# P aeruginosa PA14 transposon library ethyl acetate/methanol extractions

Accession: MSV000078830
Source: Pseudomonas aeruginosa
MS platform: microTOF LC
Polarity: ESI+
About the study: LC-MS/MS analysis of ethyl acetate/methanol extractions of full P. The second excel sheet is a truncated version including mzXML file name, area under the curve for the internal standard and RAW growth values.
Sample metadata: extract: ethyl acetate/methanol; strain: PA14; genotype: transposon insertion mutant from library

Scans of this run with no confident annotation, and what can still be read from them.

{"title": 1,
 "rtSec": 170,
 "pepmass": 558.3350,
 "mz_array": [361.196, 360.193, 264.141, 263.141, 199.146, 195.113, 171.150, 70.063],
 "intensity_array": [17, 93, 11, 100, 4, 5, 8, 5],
 "ann": ["", "C19H26N3O4+", "", "", "", "C10H15N2O2+", "C9H19N2O+", ""]}
Assignment: [M+H]+ of C29H43N5O6; probably CC(C)C(N)C(=O)NC(C(=O)N1CCCC1C(=O)N1CCCC1C(=O)NC(Cc1ccccc1)C(=O)O)C(C)C or a near isomer. Likely class: Polypeptides. Estimated probability 0.79.
Candidates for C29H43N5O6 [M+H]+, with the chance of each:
0.79 CC(C)C(N)C(=O)NC(C(=O)N1CCCC1C(=O)N1CCCC1C(=O)NC(Cc1ccccc1)C(=O)O)C(C)C
0.21 none of these

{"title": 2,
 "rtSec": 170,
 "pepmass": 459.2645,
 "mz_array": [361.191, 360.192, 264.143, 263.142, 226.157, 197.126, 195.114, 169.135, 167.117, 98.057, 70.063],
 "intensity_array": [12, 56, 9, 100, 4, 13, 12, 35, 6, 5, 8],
 "ann": ["", "C19H26N3O4+", "", "", "", "C5H17N4O4+", "C10H15N2O2+", "C9H17N2O+", "C9H15N2O+", "", ""]}
Assignment: Best ion formula, uncertain: C24H35N4O5+. A better scan would help confirm this. Estimated probability 0.68.

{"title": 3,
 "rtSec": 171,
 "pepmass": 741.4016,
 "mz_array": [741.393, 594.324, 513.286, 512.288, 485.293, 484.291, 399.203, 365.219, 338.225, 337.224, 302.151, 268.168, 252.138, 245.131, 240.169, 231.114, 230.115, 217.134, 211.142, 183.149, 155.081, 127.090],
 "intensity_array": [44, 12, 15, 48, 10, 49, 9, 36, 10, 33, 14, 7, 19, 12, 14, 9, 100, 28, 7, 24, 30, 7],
 "ann": ["precursor", "", "", "", "", "", "", "", "", "", "", "", "C17H18NO+", "", "C12H22N3O2+", "", "", "C13H17N2O+", "", "C10H19N2O+", "C7H11N2O2+", ""]}
Assignment: Tentatively CCC(C)C(NC(=O)C1CCCN1C(=O)CNC(=O)C1CCCN1C(=O)C(N)Cc1ccccc1)C(=O)N1CCCC1C(=O)NC(CC(N)=O)C(=O)O or a related isomer (C36H52N8O9, [M+H]+). A better scan would help confirm this. Estimated probability 0.58.
Candidates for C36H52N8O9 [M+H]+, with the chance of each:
0.58 CCC(C)C(NC(=O)C1CCCN1C(=O)CNC(=O)C1CCCN1C(=O)C(N)Cc1ccccc1)C(=O)N1CCCC1C(=O)NC(CC(N)=O)C(=O)O
0.42 none of these

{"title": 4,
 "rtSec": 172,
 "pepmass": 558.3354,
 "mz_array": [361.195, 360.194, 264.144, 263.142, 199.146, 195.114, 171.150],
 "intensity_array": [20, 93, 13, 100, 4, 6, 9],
 "ann": ["", "C19H26N3O4+", "", "", "C10H19N2O2+", "C10H15N2O2+", "C9H19N2O+"]}
Assignment: [M+H]+ of C29H43N5O6; probably CC(C)C(N)C(=O)NC(C(=O)N1CCCC1C(=O)N1CCCC1C(=O)NC(Cc1ccccc1)C(=O)O)C(C)C or a near isomer. Likely class: Polypeptides. Estimated probability 0.79.
Candidates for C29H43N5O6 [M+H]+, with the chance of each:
0.79 CC(C)C(N)C(=O)NC(C(=O)N1CCCC1C(=O)N1CCCC1C(=O)NC(Cc1ccccc1)C(=O)O)C(C)C
0.21 none of these

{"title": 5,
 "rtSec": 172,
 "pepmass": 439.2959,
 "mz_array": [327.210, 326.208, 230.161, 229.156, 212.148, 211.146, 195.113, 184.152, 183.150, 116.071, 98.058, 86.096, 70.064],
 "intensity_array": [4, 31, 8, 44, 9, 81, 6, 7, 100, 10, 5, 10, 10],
 "ann": ["", "", "", "", "", "", "C10H15N2O2+", "", "C10H19N2O+", "C5H10NO2+", "", "C5H12N+", "C4H8N+"]}
Assignment: Likely formula C22H38N4O5 ([M+H]+, ion C22H39N4O5+). Likely class: Polypeptides. A better scan would help confirm this. Estimated probability 0.83.

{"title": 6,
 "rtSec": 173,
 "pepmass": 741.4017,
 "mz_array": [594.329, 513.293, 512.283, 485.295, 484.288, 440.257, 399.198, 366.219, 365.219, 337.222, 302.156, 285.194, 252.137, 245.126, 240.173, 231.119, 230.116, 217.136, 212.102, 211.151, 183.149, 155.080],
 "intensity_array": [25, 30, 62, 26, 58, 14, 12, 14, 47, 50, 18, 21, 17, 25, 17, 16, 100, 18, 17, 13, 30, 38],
 "ann": ["", "", "", "", "", "", "", "", "", "", "", "", "", "", "", "", "", "C13H17N2O+", "C9H14N3O3+", "", "C10H19N2O+", ""]}
Assignment: Tentatively CCC(C)C(NC(=O)C1CCCN1C(=O)CNC(=O)C1CCCN1C(=O)C(N)Cc1ccccc1)C(=O)N1CCCC1C(=O)NC(CC(N)=O)C(=O)O or a related isomer (C36H52N8O9, [M+H]+). Estimated probability 0.62.
Candidates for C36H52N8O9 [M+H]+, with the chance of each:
0.62 CCC(C)C(NC(=O)C1CCCN1C(=O)CNC(=O)C1CCCN1C(=O)C(N)Cc1ccccc1)C(=O)N1CCCC1C(=O)NC(CC(N)=O)C(=O)O
0.03 CC(C)CC(NC(=O)C1CCCN1C(=O)CNC(=O)C1CCCN1C(=O)C(N)Cc1ccccc1)C(=O)N1CCCC1C(=O)NC(CC(N)=O)C(=O)O (in silico)
0.35 none of these

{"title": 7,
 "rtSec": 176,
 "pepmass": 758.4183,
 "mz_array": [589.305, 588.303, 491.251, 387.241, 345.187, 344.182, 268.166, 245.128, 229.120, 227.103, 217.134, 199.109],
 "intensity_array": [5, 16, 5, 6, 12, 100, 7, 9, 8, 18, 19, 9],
 "ann": ["", "", "", "", "", "", "C13H22N3O3+", "C14H17N2O2+", "", "", "C13H17N2O+", "C9H15N2O3+"]}
Assignment: Likely formula C37H55N7O10 ([M+H]+, ion C37H56N7O10+). Likely class: Carboxylic acids and derivatives. Estimated probability 0.88.
Candidates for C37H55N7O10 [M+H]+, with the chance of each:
0.22 CC(NC(=O)C(N)C(C)C)C(=O)N1CCCC1C(=O)NC(Cc1ccccc1)C(=O)N1CCCC1C(=O)NC(CCC(=O)O)C(=O)NC(C(=O)O)C(C)C (in silico)
0.78 none of these

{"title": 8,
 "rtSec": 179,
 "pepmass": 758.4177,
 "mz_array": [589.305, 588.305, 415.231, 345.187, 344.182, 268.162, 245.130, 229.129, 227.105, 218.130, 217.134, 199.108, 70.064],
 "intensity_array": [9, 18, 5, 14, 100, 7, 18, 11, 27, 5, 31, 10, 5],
 "ann": ["", "", "", "", "", "", "", "C9H17N4O3+", "", "", "C13H17N2O+", "C9H15N2O3+", "C4H8N+"]}
Assignment: Likely formula C37H55N7O10 ([M+H]+, ion C37H56N7O10+). Likely class: Carboxylic acids and derivatives. Estimated probability 0.85.
Candidates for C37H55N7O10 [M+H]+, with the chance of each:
0.22 CC(NC(=O)C(N)C(C)C)C(=O)N1CCCC1C(=O)NC(Cc1ccccc1)C(=O)N1CCCC1C(=O)NC(CCC(=O)O)C(=O)NC(C(=O)O)C(C)C (in silico)
0.78 none of these

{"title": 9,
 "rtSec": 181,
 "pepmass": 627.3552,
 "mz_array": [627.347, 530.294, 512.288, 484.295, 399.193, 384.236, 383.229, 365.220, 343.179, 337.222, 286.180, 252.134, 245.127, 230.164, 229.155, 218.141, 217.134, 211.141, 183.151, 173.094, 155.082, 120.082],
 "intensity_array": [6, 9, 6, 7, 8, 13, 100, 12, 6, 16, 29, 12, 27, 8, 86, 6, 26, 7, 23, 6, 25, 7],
 "ann": ["precursor", "C27H40N5O6+", "C27H38N5O5+", "", "C22H27N2O5+", "", "", "", "", "", "C18H24NO2+", "C12H18N3O3+", "", "C14H20N3+", "C11H21N2O3+", "", "C13H17N2O+", "C6H19N4O4+", "C10H19N2O+", "", "C7H11N2O2+", "C8H10N+"]}
Assignment: Tentatively Isoleucine, L-prolyl-phenylalanyl-prolylglycyl-prolyl-, CCC(C)C(NC(=O)C1CCCN1C(=O)CNC(=O)C1CCCN1C(=O)C(Cc1ccccc1)NC(=O)C1CCCN1)C(=O)O or a related isomer (C32H46N6O7, [M+H]+). Likely class: Polypeptides. Estimated probability 0.69.
Candidates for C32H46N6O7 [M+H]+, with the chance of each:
0.69 Isoleucine, L-prolyl-phenylalanyl-prolylglycyl-prolyl-, CCC(C)C(NC(=O)C1CCCN1C(=O)CNC(=O)C1CCCN1C(=O)C(Cc1ccccc1)NC(=O)C1CCCN1)C(=O)O
0.03 CC(C)CC(NC(=O)C1CCCN1C(=O)CNC(=O)C1CCCN1C(=O)C(Cc1ccccc1)NC(=O)C1CCCN1)C(=O)O (in silico)
0.28 none of these

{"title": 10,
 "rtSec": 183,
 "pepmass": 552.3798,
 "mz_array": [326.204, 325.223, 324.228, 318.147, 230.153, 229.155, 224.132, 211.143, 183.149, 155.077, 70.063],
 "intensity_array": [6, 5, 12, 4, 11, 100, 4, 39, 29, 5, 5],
 "ann": ["", "C16H29N4O3+", "", "", "C15H20NO+", "C11H21N2O3+", "", "C11H19N2O2+", "C10H19N2O+", "", ""]}
Assignment: Likely formula C28H49N5O6 ([M+H]+, ion C28H50N5O6+). Estimated probability 0.77.
Candidates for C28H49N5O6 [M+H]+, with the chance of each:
0.15 CC(C)CC(N)C(=O)N1CCCC1C(=O)NC(CC(C)C)C(=O)N1CCCC1C(=O)NC(CC(C)C)C(=O)O
0.03 CCC(C)C(N)C(=O)N1CCCC1C(=O)NC(C(=O)N1CCCC1C(=O)NC(C(=O)O)C(C)CC)C(C)CC (in silico)
0.82 none of these

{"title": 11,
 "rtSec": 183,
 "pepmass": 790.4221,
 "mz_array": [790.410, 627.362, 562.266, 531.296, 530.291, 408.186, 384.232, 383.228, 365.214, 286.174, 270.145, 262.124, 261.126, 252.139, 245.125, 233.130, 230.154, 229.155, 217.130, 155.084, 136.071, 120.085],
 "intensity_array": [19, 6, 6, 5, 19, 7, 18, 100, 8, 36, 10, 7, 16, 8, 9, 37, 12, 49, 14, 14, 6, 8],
 "ann": ["precursor", "", "", "", "", "", "", "", "", "", "", "", "", "", "C9H17N4O4+", "C13H17N2O2+", "C15H20NO+", "C11H21N2O3+", "C8H17N4O3+", "C12H11+", "C3H10N3O3+", ""]}
Assignment: Tentatively CCC(C)C(NC(=O)C1CCCN1C(=O)CNC(=O)C1CCCN1C(=O)C(Cc1ccccc1)NC(=O)C1CCCN1C(=O)C(N)Cc1ccc(O)cc1)C(=O)O or a related isomer (C41H55N7O9, [M+H]+). A better scan would help confirm this. Estimated probability 0.63.
Candidates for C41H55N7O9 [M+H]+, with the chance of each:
0.63 CCC(C)C(NC(=O)C1CCCN1C(=O)CNC(=O)C1CCCN1C(=O)C(Cc1ccccc1)NC(=O)C1CCCN1C(=O)C(N)Cc1ccc(O)cc1)C(=O)O
0.37 none of these

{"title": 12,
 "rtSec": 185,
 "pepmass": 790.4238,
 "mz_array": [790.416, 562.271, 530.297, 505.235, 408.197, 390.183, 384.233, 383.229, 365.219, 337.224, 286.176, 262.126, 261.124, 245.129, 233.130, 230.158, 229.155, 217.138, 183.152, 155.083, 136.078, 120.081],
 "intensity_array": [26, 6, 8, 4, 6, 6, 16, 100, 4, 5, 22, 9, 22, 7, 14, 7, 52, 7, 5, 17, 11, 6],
 "ann": ["precursor", "", "", "", "", "", "", "", "", "", "", "", "C14H17N2O3+", "C14H17N2O2+", "", "", "C11H21N2O3+", "C7H17N6O2+", "", "C7H11N2O2+", "C8H10NO+", "C8H10N+"]}
Assignment: Best ion formula, uncertain: C41H56N7O9+. A better scan would help confirm this. Estimated probability 0.62.
Candidates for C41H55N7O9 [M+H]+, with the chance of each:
0.33 CCC(C)C(NC(=O)C1CCCN1C(=O)CNC(=O)C1CCCN1C(=O)C(Cc1ccccc1)NC(=O)C1CCCN1C(=O)C(N)Cc1ccc(O)cc1)C(=O)O
0.67 none of these

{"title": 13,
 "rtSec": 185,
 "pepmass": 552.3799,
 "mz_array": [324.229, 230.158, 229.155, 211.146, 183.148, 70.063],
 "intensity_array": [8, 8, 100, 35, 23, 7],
 "ann": ["C17H30N3O3+", "", "C11H21N2O3+", "", "C10H19N2O+", ""]}
Assignment: Likely formula C28H49N5O6 ([M+H]+, ion C28H50N5O6+). Estimated probability 0.78.
Candidates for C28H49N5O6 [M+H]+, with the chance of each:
0.15 CC(C)CC(N)C(=O)N1CCCC1C(=O)NC(CC(C)C)C(=O)N1CCCC1C(=O)NC(CC(C)C)C(=O)O
0.03 CCC(C)C(N)C(=O)N1CCCC1C(=O)NC(C(=O)N1CCCC1C(=O)NC(C(=O)O)C(C)CC)C(C)CC (in silico)
0.82 none of these

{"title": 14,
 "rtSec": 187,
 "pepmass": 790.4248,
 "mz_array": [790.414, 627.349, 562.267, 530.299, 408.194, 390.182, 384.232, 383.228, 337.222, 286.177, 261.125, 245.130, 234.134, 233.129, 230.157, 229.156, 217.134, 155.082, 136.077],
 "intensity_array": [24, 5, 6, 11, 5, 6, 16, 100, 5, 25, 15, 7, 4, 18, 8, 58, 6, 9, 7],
 "ann": ["precursor", "", "", "", "", "", "", "", "", "", "", "", "", "C13H17N2O2+", "", "", "C13H17N2O+", "C7H11N2O2+", "C8H10NO+"]}
Assignment: Best ion formula, uncertain: C41H56N7O9+. A better scan would help confirm this. Estimated probability 0.54.
Candidates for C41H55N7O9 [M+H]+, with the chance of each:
0.30 CCC(C)C(NC(=O)C1CCCN1C(=O)CNC(=O)C1CCCN1C(=O)C(Cc1ccccc1)NC(=O)C1CCCN1C(=O)C(N)Cc1ccc(O)cc1)C(=O)O
0.70 none of these

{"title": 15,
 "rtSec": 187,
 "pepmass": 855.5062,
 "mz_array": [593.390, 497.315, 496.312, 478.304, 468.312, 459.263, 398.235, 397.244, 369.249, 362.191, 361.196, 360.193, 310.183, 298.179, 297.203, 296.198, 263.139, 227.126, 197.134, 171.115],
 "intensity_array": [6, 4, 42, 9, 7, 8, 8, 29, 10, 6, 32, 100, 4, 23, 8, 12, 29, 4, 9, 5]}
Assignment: Best ion formula, uncertain: C43H67N8O10+. Estimated probability 0.72.
Candidates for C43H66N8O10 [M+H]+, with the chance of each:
0.16 CC(C)C(NC(=O)C(NC(=O)C1CCCN1C(=O)C(N)C(C)O)C(C)C)C(=O)NC(C(=O)N1CCCC1C(=O)N1CCCC1C(=O)NC(Cc1ccccc1)C(=O)O)C(C)C
0.84 none of these

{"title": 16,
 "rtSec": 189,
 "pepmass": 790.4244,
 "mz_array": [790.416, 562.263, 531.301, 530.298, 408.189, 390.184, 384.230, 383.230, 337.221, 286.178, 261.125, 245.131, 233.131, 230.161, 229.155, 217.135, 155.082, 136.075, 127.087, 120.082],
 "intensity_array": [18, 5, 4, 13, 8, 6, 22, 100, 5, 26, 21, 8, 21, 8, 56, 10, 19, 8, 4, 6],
 "ann": ["precursor", "", "", "", "", "", "", "", "", "", "", "", "", "", "C11H21N2O3+", "C13H17N2O+", "C7H11N2O2+", "C8H10NO+", "C6H11N2O+", "C8H10N+"]}
Assignment: [M+H]+ of C41H55N7O9; probably CCC(C)C(NC(=O)C1CCCN1C(=O)CNC(=O)C1CCCN1C(=O)C(Cc1ccccc1)NC(=O)C1CCCN1C(=O)C(N)Cc1ccc(O)cc1)C(=O)O or a near isomer. Estimated probability 0.73.
Candidates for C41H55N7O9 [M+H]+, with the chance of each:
0.73 CCC(C)C(NC(=O)C1CCCN1C(=O)CNC(=O)C1CCCN1C(=O)C(Cc1ccccc1)NC(=O)C1CCCN1C(=O)C(N)Cc1ccc(O)cc1)C(=O)O
0.27 none of these

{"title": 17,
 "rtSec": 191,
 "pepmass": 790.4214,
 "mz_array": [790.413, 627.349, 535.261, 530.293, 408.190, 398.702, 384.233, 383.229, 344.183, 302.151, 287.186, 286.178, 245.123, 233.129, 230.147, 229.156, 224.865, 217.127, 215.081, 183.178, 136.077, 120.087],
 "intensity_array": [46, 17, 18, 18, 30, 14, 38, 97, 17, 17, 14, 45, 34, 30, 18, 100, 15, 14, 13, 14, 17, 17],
 "ann": ["precursor", "", "", "", "", "", "", "", "", "", "", "", "", "C13H17N2O2+", "", "C11H21N2O3+", "", "", "C12H11N2O2+", "", "C8H10NO+", ""]}
Assignment: Tentatively CCC(C)C(NC(=O)C1CCCN1C(=O)CNC(=O)C1CCCN1C(=O)C(Cc1ccccc1)NC(=O)C1CCCN1C(=O)C(N)Cc1ccc(O)cc1)C(=O)O or a related isomer (C41H55N7O9, [M+H]+). Estimated probability 0.70.
Candidates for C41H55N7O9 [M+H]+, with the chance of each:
0.70 CCC(C)C(NC(=O)C1CCCN1C(=O)CNC(=O)C1CCCN1C(=O)C(Cc1ccccc1)NC(=O)C1CCCN1C(=O)C(N)Cc1ccc(O)cc1)C(=O)O
0.30 none of these

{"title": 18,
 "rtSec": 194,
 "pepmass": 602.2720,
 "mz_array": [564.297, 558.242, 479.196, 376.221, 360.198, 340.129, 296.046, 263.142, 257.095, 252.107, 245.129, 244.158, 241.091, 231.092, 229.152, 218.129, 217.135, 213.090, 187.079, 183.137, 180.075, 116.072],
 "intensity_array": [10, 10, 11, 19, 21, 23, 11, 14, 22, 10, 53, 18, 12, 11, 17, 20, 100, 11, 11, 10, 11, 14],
 "ann": ["", "C27H36N5O6S+", "", "", "", "", "", "", "", "", "", "", "", "", "", "C12H16N3O+", "", "", "C9H15O2S+", "C11H19O2+", "C8H10N3O2+", "C5H10NO2+"]}
Assignment: Likely formula C29H39N5O7S ([M+H]+, ion C29H40N5O7S+). A better scan would help confirm this. Estimated probability 0.77.
Candidates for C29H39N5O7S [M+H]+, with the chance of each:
0.16 CSCCC(NC(=O)C1CCC(=O)N1)C(=O)N1CCCC1C(=O)NC(Cc1ccccc1)C(=O)N1CCCC1C(=O)O (in silico)
0.84 none of these

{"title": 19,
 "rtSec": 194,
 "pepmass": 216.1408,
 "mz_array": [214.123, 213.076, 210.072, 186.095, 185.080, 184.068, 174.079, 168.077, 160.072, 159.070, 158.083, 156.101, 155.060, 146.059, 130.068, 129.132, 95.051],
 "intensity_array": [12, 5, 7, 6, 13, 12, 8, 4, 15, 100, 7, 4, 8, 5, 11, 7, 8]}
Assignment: Best ion formula, uncertain: C14H18NO+. A better scan would help confirm this. Much of the strong signal is not assigned to this ion.

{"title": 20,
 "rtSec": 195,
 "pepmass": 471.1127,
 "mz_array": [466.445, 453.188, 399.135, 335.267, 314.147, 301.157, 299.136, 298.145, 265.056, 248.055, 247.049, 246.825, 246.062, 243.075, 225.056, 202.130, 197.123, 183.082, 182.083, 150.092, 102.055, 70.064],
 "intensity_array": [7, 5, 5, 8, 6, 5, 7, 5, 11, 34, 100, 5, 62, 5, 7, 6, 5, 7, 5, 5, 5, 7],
 "ann": ["", "", "", "", "", "", "", "", "", "", "", "", "", "", "C14H9O3+", "", "", "", "", "", "", ""]}
Assignment: Best ion formula, uncertain: C26H16N4NaO4+. A better scan would help confirm this. Estimated probability 0.72.

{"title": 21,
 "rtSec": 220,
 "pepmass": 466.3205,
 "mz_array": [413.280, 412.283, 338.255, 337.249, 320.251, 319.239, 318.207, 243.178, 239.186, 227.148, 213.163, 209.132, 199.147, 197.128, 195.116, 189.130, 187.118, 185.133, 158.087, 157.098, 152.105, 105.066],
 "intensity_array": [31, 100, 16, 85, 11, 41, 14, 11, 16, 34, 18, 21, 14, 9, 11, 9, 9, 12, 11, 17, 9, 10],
 "ann": ["", "C26H38NO3+", "", "C24H33O+", "", "C24H31+", "C19H28NO3+", "", "", "", "C16H21+", "C16H17+", "C15H19+", "", "C15H15+", "", "", "C14H17+", "", "", "", ""]}
Assignment: Tentatively glycocholic acid, CC(CCC(=O)NCC(=O)O)C1CCC2C3C(O)CC4CC(O)CCC4(C)C3CC(O)C12C (C26H43NO6, [M+H]+). Likely class: Steroids and steroid derivatives. Estimated probability 0.64.
Candidates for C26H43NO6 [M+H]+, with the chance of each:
0.64 glycocholic acid, CC(CCC(=O)NCC(=O)O)C1CCC2C3C(O)CC4CC(O)CCC4(C)C3CC(O)C12C
0.09 CC(CCC(=O)NCC(=O)O)C1CCC2C3(O)CCC4CC(O)CCC4(C)C3CC(O)C12C
0.04 CC(CCC(=O)O)C1CCC2C3C(O)CC4CC(O)CC(C(=O)CN)C4(C)C3CC(O)C12C
0.03 CC(CCC(=O)NCC(=O)O)C1CCC2C3CC(O)C4CC(O)CCC4(C)C3CC(O)C12C
0.20 none of these

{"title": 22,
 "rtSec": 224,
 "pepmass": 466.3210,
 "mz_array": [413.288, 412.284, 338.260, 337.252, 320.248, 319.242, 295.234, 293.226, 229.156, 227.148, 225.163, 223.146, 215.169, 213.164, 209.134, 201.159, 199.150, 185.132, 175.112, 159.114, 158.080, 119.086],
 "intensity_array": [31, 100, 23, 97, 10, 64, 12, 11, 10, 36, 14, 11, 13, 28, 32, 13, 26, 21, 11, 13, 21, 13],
 "ann": ["", "C26H38NO3+", "", "C24H33O+", "", "C24H31+", "", "", "", "", "C17H21+", "C17H19+", "", "C16H21+", "C16H17+", "", "C15H19+", "C14H17+", "C12H15O+", "", "C7H12NO3+", "C9H11+"]}
Assignment: Tentatively glycocholic acid, CC(CCC(=O)NCC(=O)O)C1CCC2C3C(O)CC4CC(O)CCC4(C)C3CC(O)C12C (C26H43NO6, [M+H]+). Likely class: Steroids and steroid derivatives. Estimated probability 0.55.
Candidates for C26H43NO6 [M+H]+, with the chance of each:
0.55 glycocholic acid, CC(CCC(=O)NCC(=O)O)C1CCC2C3C(O)CC4CC(O)CCC4(C)C3CC(O)C12C
0.06 CC(CCC(=O)NCC(=O)O)C1CCC2C3(O)CCC4CC(O)CCC4(C)C3CC(O)C12C
0.39 none of these
